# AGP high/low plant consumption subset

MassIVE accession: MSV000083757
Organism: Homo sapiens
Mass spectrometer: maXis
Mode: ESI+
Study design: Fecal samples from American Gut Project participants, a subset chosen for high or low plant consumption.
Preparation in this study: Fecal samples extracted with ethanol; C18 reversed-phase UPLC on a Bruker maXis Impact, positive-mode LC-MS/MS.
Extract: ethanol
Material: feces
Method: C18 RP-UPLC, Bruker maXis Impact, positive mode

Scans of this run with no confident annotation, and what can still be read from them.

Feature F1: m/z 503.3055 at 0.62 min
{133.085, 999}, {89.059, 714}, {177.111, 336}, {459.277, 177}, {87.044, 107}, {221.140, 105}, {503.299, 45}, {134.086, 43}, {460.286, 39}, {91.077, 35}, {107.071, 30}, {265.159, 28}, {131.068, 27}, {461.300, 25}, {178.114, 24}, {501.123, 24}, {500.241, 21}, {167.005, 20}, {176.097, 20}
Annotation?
[M+H]+ of C22H46O12; best candidate, uncertain: undecaethylene glycol, OCCOCCOCCOCCOCCOCCOCCOCCOCCOCCOCCO.
Structure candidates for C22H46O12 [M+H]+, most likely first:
undecaethylene glycol, OCCOCCOCCOCCOCCOCCOCCOCCOCCOCCOCCO (66%)
none of these (34%)
Fragment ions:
87.044 C4H7O2+
89.059 C4H9O2+
133.085 C6H13O3+
459.277 C20H43O11+

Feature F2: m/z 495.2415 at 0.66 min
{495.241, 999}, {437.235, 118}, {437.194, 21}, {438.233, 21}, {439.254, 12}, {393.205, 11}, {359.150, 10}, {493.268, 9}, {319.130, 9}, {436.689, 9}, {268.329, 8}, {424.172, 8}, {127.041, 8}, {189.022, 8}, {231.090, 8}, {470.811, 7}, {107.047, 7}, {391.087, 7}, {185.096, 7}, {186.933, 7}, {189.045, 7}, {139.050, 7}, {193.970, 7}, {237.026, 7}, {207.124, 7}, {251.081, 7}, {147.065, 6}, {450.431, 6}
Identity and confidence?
Best ion formula, uncertain: C20H40NaO12+. This scan alone may not settle the call.
Fragment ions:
107.047 C5H8NaO+
147.065 C6H11O4+
185.096 C13H13O+
495.241 precursor

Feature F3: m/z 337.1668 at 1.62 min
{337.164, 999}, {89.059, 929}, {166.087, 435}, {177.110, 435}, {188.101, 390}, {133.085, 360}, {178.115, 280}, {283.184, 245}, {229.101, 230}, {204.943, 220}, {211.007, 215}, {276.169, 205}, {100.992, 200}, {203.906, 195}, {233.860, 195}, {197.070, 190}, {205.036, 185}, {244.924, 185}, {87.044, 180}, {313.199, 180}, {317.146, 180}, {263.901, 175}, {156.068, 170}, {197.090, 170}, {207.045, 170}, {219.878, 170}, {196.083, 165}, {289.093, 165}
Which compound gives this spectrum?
Low-mass fragments fit 89.059 C4H9O2+, 87.044 C4H7O2+. Commonly read as 89.059 (polyethylene glycol unit), though other structures fit. No formula scored well. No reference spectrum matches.

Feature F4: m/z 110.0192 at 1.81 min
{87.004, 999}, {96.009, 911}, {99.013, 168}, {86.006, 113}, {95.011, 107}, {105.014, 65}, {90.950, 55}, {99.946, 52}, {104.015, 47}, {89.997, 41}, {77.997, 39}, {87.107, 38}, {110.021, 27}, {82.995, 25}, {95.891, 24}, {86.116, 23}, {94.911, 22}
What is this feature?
Reads as magnesium adduct ion (MgC2H7O2Na+).

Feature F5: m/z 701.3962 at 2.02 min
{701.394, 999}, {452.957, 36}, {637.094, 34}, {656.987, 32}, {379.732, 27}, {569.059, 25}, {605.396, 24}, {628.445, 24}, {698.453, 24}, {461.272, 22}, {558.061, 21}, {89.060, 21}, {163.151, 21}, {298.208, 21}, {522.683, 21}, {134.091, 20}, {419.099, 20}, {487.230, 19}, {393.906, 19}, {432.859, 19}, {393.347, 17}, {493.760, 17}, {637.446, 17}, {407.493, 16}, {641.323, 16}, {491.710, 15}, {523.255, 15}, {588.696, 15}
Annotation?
Low-mass fragments fit 89.060 C4H9O2+. Commonly read as 89.060 (polyethylene glycol unit), though other structures fit. No formula scored well. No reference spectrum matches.

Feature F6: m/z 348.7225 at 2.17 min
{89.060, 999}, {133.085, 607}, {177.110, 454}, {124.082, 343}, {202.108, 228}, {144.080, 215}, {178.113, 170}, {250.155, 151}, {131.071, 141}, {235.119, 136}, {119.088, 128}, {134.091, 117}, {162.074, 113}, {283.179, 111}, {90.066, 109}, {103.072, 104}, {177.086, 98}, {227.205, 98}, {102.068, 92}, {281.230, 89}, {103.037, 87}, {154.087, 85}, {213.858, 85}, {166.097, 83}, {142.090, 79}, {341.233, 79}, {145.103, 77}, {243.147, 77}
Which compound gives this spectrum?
Low-mass fragments fit 89.060 C4H9O2+. Commonly read as 89.060 (polyethylene glycol unit), though other structures fit. No formula scored well. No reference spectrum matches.

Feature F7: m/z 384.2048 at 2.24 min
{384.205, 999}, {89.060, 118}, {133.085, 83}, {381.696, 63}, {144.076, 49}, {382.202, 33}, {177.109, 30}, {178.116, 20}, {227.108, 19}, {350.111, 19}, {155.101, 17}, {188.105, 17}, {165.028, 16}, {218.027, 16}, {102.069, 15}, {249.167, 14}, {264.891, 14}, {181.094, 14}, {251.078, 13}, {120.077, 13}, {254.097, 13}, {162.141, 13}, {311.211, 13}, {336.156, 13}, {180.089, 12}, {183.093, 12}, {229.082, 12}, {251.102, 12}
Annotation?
Low-mass fragments fit 144.076 C5H10N3O2+, 89.060 C4H9O2+. Commonly read as 89.060 (polyethylene glycol unit), though other structures fit. No formula scored well. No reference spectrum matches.

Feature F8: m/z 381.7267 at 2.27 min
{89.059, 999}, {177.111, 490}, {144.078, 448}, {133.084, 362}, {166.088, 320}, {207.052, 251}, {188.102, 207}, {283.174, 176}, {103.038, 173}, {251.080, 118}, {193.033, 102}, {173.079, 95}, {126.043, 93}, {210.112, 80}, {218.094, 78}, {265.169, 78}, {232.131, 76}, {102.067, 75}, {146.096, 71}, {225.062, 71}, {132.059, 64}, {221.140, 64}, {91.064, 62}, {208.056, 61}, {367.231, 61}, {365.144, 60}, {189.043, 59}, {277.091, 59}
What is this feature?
Low-mass fragments fit 146.096 C10H12N+, 89.059 C4H9O2+. Commonly read as 89.059 (polyethylene glycol unit), though other structures fit. No formula scored well. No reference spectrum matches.

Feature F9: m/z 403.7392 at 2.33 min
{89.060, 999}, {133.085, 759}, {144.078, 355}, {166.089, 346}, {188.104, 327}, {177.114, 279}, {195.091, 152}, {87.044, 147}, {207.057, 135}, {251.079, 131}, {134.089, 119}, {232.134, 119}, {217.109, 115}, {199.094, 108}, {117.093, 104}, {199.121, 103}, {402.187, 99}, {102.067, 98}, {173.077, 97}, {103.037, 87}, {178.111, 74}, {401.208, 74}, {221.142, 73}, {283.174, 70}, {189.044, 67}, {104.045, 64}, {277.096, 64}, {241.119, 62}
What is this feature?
Low-mass fragments fit 133.085 C6H13O3+, 89.060 C4H9O2+, 87.044 C4H7O2+. Commonly read as 133.085 (polyethylene glycol unit), 89.060 (polyethylene glycol unit), though other structures fit. No formula scored well. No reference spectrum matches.

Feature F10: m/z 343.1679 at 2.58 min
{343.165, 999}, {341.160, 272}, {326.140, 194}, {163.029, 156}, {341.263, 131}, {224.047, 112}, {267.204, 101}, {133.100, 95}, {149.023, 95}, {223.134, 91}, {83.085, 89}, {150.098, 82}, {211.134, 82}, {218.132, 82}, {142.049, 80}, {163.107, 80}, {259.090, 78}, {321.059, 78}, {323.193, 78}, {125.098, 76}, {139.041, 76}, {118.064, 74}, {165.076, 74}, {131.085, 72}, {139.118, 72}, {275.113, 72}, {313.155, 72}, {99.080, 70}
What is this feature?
Low-mass fragments fit 142.049 C6H8NO3+, 133.100 C10H13+, 131.085 C10H11+. No formula scored well. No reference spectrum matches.

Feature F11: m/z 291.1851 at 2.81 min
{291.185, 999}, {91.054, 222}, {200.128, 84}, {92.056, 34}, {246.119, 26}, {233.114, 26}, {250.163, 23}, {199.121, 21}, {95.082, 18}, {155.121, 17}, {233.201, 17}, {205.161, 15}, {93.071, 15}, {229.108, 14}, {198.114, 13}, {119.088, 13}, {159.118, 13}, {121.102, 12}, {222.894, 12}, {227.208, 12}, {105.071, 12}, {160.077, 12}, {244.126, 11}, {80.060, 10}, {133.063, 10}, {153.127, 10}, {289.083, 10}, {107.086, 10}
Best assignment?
Likely formula C20H22N2 ([M+H]+, ion C20H23N2+).
Structure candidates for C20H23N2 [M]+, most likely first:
1,3-dibenzyl-2,4,5-trimethyl-1H-imidazol-3-ium, Cc1c(C)[n+](Cc2ccccc2)c(C)n1Cc1ccccc1 (14%)
none of these (86%)
Fragment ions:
91.054 C7H7+
291.185 precursor

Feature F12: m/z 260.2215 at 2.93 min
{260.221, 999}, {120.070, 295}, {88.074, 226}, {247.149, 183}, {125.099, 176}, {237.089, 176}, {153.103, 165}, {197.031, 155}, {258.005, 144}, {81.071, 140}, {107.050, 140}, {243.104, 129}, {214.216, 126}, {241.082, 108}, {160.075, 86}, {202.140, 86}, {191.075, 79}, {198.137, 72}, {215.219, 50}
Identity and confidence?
Ion formula C14H30NO3+; adduct and structure open. This scan alone may not settle the call.

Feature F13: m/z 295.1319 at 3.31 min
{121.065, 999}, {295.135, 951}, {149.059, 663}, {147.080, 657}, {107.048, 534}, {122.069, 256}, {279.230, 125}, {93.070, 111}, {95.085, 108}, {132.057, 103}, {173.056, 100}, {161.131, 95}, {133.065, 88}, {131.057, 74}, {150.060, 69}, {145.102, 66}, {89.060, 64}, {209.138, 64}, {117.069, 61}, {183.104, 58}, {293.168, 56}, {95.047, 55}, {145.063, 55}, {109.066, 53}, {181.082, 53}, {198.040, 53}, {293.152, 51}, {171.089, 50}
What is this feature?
Low-mass fragments fit 121.065 C8H9O+, 95.085 C7H11+, 93.070 C7H9+, 89.060 C4H9O2+. Candidate ion formulas, none certain: C11H23N2O5S+ (score 0.09, explains 60%). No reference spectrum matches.

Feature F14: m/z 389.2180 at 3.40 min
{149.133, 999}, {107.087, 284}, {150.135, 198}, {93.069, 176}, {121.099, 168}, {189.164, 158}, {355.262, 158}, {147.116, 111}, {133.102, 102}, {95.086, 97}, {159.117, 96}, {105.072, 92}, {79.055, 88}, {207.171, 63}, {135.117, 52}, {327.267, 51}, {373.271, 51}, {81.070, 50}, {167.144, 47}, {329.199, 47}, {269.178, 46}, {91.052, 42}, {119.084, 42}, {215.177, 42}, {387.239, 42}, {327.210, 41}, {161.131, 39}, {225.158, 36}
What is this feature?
Low-mass fragments fit 159.117 C12H15+, 149.133 C11H17+, 95.086 C7H11+. No formula scored well. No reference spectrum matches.

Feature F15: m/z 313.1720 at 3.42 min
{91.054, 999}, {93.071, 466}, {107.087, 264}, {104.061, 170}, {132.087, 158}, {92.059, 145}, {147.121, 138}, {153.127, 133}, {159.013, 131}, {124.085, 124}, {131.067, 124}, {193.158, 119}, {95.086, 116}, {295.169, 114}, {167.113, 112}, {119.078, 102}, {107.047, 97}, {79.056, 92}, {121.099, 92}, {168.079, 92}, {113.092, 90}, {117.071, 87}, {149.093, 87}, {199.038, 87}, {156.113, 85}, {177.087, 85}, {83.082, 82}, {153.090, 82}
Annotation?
Low-mass fragments fit 153.127 C10H17O+, 95.086 C7H11+, 91.054 C7H7+. Commonly read as 91.054 (benzyl or tropylium), though other structures fit. No formula scored well. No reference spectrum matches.

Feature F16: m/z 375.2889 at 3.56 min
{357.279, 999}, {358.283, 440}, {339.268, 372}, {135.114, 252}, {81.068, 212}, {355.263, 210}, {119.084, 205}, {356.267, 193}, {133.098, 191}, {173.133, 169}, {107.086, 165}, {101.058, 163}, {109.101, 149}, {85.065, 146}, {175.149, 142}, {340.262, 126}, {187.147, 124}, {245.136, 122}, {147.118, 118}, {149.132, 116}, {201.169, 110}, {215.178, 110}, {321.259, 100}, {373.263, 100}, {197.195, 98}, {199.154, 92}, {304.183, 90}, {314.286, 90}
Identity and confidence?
Ion formula C24H39O3+; adduct and structure open.

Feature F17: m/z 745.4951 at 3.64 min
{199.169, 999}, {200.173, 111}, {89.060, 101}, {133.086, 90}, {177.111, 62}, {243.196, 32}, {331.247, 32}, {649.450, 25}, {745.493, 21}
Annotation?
[M+H]+ of C36H72O15; best candidate, uncertain: CCCCCCCCCC(=O)OCCOCCOCCOCCOCCOCCOCCOCCOCCOCCOCCOCCOCCO. Likely class: Fatty Acyls.
Structure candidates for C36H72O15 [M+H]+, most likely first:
CCCCCCCCCC(=O)OCCOCCOCCOCCOCCOCCOCCOCCOCCOCCOCCOCCOCCO (68%)
none of these (32%)
Fragment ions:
89.060 C4H9O2+
133.086 C6H13O3+
177.111 C8H17O4+
199.169 C12H23O2+
745.493 precursor

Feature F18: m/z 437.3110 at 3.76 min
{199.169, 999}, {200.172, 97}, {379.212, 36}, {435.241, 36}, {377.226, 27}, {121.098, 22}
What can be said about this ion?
Candidate ion formulas, none certain: C22H45O8+ (score 0.41, explains 39%); C23H41N4O4+ (score 0.11, explains 42%). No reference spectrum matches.

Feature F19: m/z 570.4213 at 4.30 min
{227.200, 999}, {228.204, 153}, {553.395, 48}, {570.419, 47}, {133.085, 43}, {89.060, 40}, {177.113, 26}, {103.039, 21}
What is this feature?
Likely CCCCCCCCCCCC(=O)OCCOCCOCCOCCOCCOCCOCCOCCO or a close isomer (C28H56O10, [M+NH4]+).
Structure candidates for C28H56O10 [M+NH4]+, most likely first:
CCCCCCCCCCCC(=O)OCCOCCOCCOCCOCCOCCOCCOCCO (76%)
none of these (24%)
Fragment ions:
89.060 C4H9O2+
133.085 C6H13O3+
227.200 C14H27O2+
553.395 C28H57O10+
570.419 precursor
